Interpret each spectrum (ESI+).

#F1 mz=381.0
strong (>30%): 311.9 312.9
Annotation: Likely inorganic or metal-containing ion. This scan alone may not settle the call. Retention 1856 s. Collision energy 35.

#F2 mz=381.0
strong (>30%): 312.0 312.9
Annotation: Likely inorganic or metal-containing ion. This scan alone may not settle the call. Retention 1853 s. Collision energy 35.

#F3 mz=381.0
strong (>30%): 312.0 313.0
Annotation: Likely inorganic or metal-containing ion. Retention 1851 s. Collision energy 35.

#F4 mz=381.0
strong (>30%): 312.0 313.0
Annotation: Likely inorganic or metal-containing ion. This scan alone may not settle the call. Retention 1865 s. Collision energy 35.

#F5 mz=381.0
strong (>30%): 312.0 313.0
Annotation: Likely inorganic or metal-containing ion. This scan alone may not settle the call. Retention 1859 s. Collision energy 35.

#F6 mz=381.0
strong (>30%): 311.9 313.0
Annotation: Likely inorganic or metal-containing ion. This scan alone may not settle the call. Retention 1863 s. Collision energy 35.

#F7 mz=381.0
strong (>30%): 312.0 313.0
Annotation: Likely inorganic or metal-containing ion. This scan alone may not settle the call. Retention 1879 s. Collision energy 35.

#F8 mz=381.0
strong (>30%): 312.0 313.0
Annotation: Likely inorganic or metal-containing ion. This scan alone may not settle the call. Retention 1855 s. Collision energy 35.

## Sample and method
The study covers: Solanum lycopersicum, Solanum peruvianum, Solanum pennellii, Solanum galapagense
Acquired on: LTQ-FT (Thermo Fisher Scientific)
This injection: tissue: fruit; organism: Solanum habrochaites; cultivar: LA1777
Data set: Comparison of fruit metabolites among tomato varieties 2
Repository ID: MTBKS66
